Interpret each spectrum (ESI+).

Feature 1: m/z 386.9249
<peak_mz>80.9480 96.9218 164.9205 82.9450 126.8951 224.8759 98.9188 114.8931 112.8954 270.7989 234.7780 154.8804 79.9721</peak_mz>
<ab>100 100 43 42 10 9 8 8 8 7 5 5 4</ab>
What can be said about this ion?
Reads as inorganic or metal-containing ion. (p = 0.80). tR 38 s.

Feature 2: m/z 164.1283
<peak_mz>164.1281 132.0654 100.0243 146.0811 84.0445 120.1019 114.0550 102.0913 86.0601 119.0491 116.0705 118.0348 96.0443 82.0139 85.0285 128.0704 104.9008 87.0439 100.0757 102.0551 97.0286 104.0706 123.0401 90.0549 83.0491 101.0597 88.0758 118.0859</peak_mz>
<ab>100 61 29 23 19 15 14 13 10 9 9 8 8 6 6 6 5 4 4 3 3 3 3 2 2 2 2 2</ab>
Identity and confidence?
C7H18NO3+; most likely C7H18NO3 as [M]+. No structure assigned. tR 39 s.

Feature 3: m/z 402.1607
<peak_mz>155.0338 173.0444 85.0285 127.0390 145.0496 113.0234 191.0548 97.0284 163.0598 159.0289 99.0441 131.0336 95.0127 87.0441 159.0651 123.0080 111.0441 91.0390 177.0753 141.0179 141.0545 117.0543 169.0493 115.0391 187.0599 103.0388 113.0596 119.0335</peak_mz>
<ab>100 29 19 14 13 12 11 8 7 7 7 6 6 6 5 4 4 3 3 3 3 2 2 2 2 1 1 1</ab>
<ion>"C7H7O4+" "C7H9O5+" "C4H5O2+" "C6H7O3+" "C6H9O4+" "C5H5O3+" "C7H11O6+" "C5H5O2+" "C6H11O5+" "C6H7O5+" "C5H7O2+" "C5H7O4+" "C5H3O2+" "C4H7O2+" "C7H11O4+" "" "" "" "" "" "" "" "" "" "" "" "" ""</ion>
What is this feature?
[M+NH4]+ of C14H24O12; a weak lead is COC(=O)C1OC(OC)C(O)C(O)C1OC1OC(CO)C(O)C(O)C1O or something close to it. Class: Organooxygen compounds. (p = 0.51). tR 56 s.

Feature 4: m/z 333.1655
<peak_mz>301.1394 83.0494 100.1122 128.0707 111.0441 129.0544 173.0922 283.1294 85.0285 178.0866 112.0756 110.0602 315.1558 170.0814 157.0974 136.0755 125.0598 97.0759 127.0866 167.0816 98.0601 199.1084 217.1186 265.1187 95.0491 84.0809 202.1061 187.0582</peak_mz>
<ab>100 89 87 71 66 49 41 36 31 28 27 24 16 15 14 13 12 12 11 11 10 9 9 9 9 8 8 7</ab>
<ion>"C13H21N2O6+ (CH4O lost)" "C5H7O+" "C6H14N+" "C6H10NO2+" "C6H7O2+" "C6H9O3+" "C7H13N2O3+" "C13H19N2O5+ (CH6O2 lost)" "C4H5O2+" "C10H12NO2+" "C6H10NO+" "C6H8NO+" "C14H23N2O6+ (H2O lost)" "C8H12NO3+" "C7H13N2O2+" "C8H10NO+" "C7H9O2+" "C5H9N2+" "C6H11N2O+" "C8H11N2O2+" "C5H8NO+" "C9H15N2O3+" "C9H17N2O4+" "C13H17N2O4+ (CH8O3 lost)" "C6H7O+" "C5H10N+" "" ""</ion>
Best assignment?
C14H25N2O7+; most likely C14H24N2O7 as [M+H]+. No structure assigned. (p = 0.74). tR 76 s.

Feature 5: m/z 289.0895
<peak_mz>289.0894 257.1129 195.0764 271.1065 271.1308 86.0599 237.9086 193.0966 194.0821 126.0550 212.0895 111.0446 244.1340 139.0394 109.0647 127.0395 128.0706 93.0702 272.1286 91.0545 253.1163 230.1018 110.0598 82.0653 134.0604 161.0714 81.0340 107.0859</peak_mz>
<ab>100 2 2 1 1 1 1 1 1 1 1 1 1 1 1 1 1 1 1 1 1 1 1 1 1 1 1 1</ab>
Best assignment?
Composition C10H18NaO8+; not identified further. Another ion of the same compound would help confirm this. tR 87 s.

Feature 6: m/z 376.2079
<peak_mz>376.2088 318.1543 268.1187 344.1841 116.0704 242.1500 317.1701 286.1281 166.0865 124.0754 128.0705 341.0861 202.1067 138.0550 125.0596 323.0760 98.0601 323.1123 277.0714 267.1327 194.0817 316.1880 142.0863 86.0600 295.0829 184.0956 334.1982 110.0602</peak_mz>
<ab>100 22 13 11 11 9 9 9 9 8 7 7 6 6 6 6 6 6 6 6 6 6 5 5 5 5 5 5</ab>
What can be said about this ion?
Mass differences fit C2H2O to 334.1982. Low-mass fragments fit 166.0865 C9H12NO2+, 142.0863 C7H12NO2+, 138.0550 C7H8NO2+, 128.0705 C6H10NO2+, 125.0596 C7H9O2+, 124.0754 C7H10NO+, 116.0704 C5H10NO2+, 110.0602 C6H8NO+, 98.0601 C5H8NO+, 86.0600 C4H8NO+. tR 118 s.

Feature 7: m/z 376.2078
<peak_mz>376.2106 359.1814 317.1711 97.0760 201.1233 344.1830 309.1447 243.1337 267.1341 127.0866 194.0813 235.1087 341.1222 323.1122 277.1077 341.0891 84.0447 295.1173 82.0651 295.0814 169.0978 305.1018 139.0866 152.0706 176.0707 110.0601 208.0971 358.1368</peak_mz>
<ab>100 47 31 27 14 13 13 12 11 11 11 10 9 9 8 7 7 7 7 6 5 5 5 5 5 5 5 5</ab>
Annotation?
Mass differences fit NH3 to 359.1814. Candidate ion formulas, none certain: C16H30N3O7+, score 0.88; C17H34N3O2S2+, score 0.11. Assuming C16H30N3O7+: assigned ions: 359.1814 C16H27N2O7+, 317.1711 C14H25N2O6+, 309.1447 C15H21N2O5+, 267.1341 C13H19N2O4+, 243.1337 C11H19N2O4+, 201.1233 C9H17N2O3+, 194.0813 C10H12NO3+, 176.0707 C10H10NO2+, 169.0978 C8H13N2O2+, 152.0706 C8H10NO2+, 139.0866 C7H11N2O+, 127.0866 C6H11N2O+, 110.0601 C6H8NO+, 97.0760 C5H9N2+, 84.0447 C4H6NO+, 82.0651 C5H8N+. tR 170 s.

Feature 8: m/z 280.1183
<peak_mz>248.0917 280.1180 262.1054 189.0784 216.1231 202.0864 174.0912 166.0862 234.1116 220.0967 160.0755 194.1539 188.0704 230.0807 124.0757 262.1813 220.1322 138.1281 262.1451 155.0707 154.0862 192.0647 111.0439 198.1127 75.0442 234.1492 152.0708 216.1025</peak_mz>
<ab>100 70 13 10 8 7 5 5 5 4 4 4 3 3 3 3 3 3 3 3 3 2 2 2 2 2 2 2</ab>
<ion>"C13H14NO4+ (CH4O lost)" "C14H18NO5+ (precursor)" "" "" "" "C12H12NO2+ (C2H6O3 lost)" "C11H12NO+" "C9H12NO2+" "C13H16NO3+ (CH2O2 lost)" "C12H14NO3+ (C2H4O2 lost)" "" "" "" "" "" "" "" "" "" "" "" "" "" "" "" "" "" ""</ion>
What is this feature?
Composition C14H18NO5+; not identified further. A better scan would help confirm this. (p = 0.96). tR 183 s.

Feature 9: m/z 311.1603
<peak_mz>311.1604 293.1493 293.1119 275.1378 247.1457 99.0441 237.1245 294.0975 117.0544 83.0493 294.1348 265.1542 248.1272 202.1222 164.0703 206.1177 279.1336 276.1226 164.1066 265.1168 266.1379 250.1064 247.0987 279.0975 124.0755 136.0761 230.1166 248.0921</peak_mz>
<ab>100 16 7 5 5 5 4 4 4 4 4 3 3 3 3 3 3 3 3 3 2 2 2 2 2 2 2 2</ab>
<ion>"C15H23N2O5+ (precursor)" "C15H21N2O4+ (H2O lost)" "" "" "" "C5H7O2+" "" "" "C5H9O3+" "C5H7O+" "" "C14H21N2O3+ (CH2O2 lost)" "C14H18NO3+ (CH5NO2 lost)" "C13H16NO+" "C9H10NO2+" "C12H16NO2+" "C14H19N2O4+ (CH4O lost)" "C15H18NO4+ (H2O + NH3 lost)" "C10H14NO+" "" "C14H20NO4+ (CH3NO lost)" "C13H16NO4+ (C2H7NO lost)" "" "" "C7H10NO+" "C8H10NO+" "C14H16NO2+ (CH7NO3 lost)" "C13H14NO4+ (C2H9NO lost)"</ion>
Identity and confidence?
Composition C15H23N2O5+; not identified further. A better scan would help confirm this. (p = 0.94). tR 194 s.

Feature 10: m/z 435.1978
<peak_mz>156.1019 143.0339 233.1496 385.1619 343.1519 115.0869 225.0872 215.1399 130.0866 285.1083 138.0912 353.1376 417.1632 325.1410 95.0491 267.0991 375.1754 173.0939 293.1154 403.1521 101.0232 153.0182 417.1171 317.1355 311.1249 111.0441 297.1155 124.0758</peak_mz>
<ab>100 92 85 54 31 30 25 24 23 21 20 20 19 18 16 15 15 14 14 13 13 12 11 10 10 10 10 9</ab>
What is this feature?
Mass differences fit C2H4O2 to 375.1754. Low-mass fragments fit 156.1019 C8H14NO2+, 143.0339 C6H7O4+, 138.0912 C8H12NO+, 130.0866 C6H12NO2+, 124.0758 C7H10NO+, 115.0869 C5H11N2O+, 111.0441 C6H7O2+, 101.0232 C4H5O3+, 95.0491 C6H7O+. tR 217 s.

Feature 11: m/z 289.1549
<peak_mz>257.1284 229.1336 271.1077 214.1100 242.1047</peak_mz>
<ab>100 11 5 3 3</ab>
<ion>"C15H17N2O2+ (CH4O lost)" "C14H17N2O+ (C2H4O2 lost)" "" "" ""</ion>
What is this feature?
[M+H]+ of C16H20N2O3; best candidate, uncertain: COC(=O)c1ccc(C)cc1C1=NC(C)(C(C)C)C(=O)N1. (p = 0.62). tR 224 s.
Candidates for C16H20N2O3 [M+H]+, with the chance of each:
COC(=O)c1ccc(C)cc1C1=NC(C)(C(C)C)C(=O)N1 0.62
Imazamethabenz methyl (meta), COC(=O)c1cc(C)ccc1C1=NC(C)(C(C)C)C(=O)N1 0.16
Rollipyrrole, C=CC1=C(C)C(=O)NC1(C=C1NC(=O)C(CC)=C1C)OC 0.06
CCC1=C(C)C(=O)NC1=Cc1[nH]c(C)c(C(=O)OC)c1C 0.04
something else 0.12

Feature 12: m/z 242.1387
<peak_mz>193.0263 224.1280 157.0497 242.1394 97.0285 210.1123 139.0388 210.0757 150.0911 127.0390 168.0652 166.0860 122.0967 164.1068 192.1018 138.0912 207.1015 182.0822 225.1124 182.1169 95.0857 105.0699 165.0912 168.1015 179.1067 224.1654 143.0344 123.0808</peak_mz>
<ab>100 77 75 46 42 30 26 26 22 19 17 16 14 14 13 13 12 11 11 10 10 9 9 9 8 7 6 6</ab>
<ion>"" "C12H18NO3+ (H2O lost)" "C7H9O4+ (C5H11N lost)" "C12H20NO4+ (precursor)" "C5H5O2+" "C11H16NO3+ (CH4O lost)" "C7H7O3+" "" "C9H12NO+ (C3H8O3 lost)" "C6H7O3+" "C8H10NO3+ (C4H10O lost)" "C9H12NO2+ (C3H8O2 lost)" "" "C10H14NO+ (C2H6O3 lost)" "C11H14NO2+ (CH6O2 lost)" "" "C12H15O3+ (H2O + NH3 lost)" "" "C12H17O4+ (NH3 lost)" "C10H16NO2+ (C2H4O2 lost)" "C7H11+" "C8H9+" "C10H13O2+ (C2H7NO2 lost)" "C9H14NO2+ (C3H6O2 lost)" "C11H15O2+ (CH5NO2 lost)" "" "C6H7O4+ (C6H13N lost)" "C8H11O+"</ion>
Identity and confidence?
Composition C12H20NO4+; not identified further. A better scan would help confirm this. (p = 0.96). tR 250 s.

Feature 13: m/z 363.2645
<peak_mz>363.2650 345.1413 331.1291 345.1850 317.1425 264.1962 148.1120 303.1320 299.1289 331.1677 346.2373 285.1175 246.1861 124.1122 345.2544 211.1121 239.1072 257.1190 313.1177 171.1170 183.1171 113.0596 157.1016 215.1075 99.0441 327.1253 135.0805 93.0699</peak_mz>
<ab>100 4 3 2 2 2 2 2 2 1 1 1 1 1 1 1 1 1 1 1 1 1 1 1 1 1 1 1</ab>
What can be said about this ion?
Mass differences fit NH3 to 346.2373, H2O to 345.2544. Low-mass fragments fit 171.1170 C13H15+, 148.1120 C10H14N+, 135.0805 C9H11O+, 124.1122 C8H14N+, 113.0596 C6H9O2+, 99.0441 C5H7O2+, 93.0699 C7H9+. tR 253 s.

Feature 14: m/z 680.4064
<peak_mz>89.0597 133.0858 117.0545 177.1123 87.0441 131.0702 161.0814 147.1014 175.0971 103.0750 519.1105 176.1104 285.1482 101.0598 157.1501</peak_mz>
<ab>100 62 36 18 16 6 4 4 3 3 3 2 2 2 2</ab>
<ion>"C4H9O2+" "C6H13O3+" "C5H9O3+" "C8H17O4+" "C4H7O2+" "C6H11O3+" "" "" "" "" "" "" "" "" ""</ion>
Best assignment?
C29H62NO16+; most likely C29H58O16 as [M+NH4]+. No structure assigned. Class: Carboxylic acids and derivatives. (p = 0.82). tR 326 s.
Candidates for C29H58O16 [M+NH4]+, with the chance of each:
O=C(O)CCOCCOCCOCCOCCOCCOCCOCCOCCOCCOCCOCCOCCOCCO 0.21
COC(=O)COCCOCCOCCOCCOCCOCCOCCOCCOCCOCCOCCOCCOCCO 0.11
O=COCCOCCOCCOCCOCCOCCOCCOCCOCCOCCOCCOCCOCCOCCO (in silico) 0.04
something else 0.64

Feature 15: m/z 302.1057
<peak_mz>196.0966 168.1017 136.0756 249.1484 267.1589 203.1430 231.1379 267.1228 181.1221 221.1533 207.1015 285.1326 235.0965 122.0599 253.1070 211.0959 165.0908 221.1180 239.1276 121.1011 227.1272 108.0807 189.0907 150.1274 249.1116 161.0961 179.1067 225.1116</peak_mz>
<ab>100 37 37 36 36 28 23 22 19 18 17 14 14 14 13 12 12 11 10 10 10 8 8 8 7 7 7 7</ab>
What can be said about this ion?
Low-mass fragments fit 150.1274 C10H16N+, 136.0756 C8H10NO+, 122.0599 C7H8NO+, 121.1011 C9H13+, 108.0807 C7H10N+. Possible markers: 136.0756 (tyrosine immonium). Candidate ion formulas, none certain: C13H20NO5S+, score 0.16. tR 337 s.

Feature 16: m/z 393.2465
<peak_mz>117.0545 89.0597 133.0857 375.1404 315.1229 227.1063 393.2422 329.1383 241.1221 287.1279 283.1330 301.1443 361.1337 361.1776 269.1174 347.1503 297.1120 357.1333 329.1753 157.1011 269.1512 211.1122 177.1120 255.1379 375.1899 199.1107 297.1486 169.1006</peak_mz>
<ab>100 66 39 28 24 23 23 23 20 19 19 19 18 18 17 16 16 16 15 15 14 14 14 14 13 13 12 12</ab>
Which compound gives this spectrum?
Low-mass fragments fit 169.1006 C13H13+, 157.1011 C12H13+, 133.0857 C6H13O3+, 117.0545 C5H9O3+, 89.0597 C4H9O2+. Possible markers: 133.0857 (polyethylene glycol unit), 89.0597 (polyethylene glycol unit). tR 338 s.

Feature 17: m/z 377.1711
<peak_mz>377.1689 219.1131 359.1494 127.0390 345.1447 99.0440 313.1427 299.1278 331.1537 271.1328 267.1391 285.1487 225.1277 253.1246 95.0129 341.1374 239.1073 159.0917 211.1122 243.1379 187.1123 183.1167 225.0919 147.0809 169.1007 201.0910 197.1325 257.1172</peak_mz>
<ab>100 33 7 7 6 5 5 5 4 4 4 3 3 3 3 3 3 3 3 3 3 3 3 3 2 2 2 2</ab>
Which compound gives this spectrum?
Mass differences fit CH4O to 345.1447. Low-mass fragments fit 169.1007 C13H13+, 159.0917 C10H11N2+, 127.0390 C6H7O3+, 99.0440 C5H7O2+, 95.0129 C5H3O2+. Candidate ion formulas, none certain: C19H25N2O6+, score 0.25. tR 346 s.

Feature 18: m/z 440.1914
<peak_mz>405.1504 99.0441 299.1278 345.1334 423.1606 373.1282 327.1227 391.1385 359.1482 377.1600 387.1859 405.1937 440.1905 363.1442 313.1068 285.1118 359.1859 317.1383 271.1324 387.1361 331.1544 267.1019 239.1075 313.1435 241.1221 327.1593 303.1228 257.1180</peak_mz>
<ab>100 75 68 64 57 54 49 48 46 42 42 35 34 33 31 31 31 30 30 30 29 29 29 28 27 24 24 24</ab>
<ion>"" "C5H7O2+" "C18H19O4+" "C19H21O6+ (C2H9NO3 lost)" "" "C20H21O7+ (CH9NO2 lost)" "C19H19O5+" "C20H23O8+ (CH7NO lost)" "C20H23O6+ (CH7NO3 lost)" "C20H25O7+ (CH5NO2 lost)" "" "" "C21H30NO9+ (precursor)" "C19H23O7+ (C2H7NO2 lost)" "C18H17O5+" "" "" "C18H21O5+" "C17H19O3+" "" "C19H23O5+" "" "C16H15O2+" "C19H21O4+" "C16H17O2+" "C20H23O4+" "C17H19O5+" "C16H17O3+"</ion>
Which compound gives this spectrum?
C21H30NO9+; most likely C21H26O9 as [M+NH4]+. No structure assigned. (p = 0.97). tR 358 s.

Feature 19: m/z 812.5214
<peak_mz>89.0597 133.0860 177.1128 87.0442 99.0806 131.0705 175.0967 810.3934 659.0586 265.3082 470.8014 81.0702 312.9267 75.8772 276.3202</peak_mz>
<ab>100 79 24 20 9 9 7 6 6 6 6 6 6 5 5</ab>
<ion>"C4H9O2+" "C6H13O3+" "C8H17O4+" "C4H7O2+" "C6H11O+" "C6H11O3+" "C8H15O4+" "" "" "" "" "C6H9+" "" "" ""</ion>
Which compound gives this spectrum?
C36H78NO18+; most likely C36H74O18 as [M+NH4]+. No structure assigned. Class: Organooxygen compounds. (p = 0.89). tR 361 s.
Candidates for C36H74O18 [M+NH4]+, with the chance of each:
CCC(COCCOCCOCCOCCOCCO)(COCCOCCOCCOCCOCCO)COCCOCCOCCOCCOCCO 0.30
CCC(COCCOCCOCCOCCO)(COCCOCCOCCOCCO)COCCOCCOCCOCCOCCOCCOCCO (in silico) 0.05
CCC(CO)(COCCOCCOCCOCCOCCOCCOCCO)COCCOCCOCCOCCOCCOCCOCCOCCO (in silico) 0.04
something else 0.61

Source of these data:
Source given for the study: environmental samples
Mass spectrometer: Q Exactive
Preparation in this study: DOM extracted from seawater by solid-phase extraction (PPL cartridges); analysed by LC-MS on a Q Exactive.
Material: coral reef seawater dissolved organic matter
Extract: solid-phase extraction (PPL)
Setting: coral reef
Method: Q Exactive LC-MS
Study: DOM - Curacao Coral Reef
Repository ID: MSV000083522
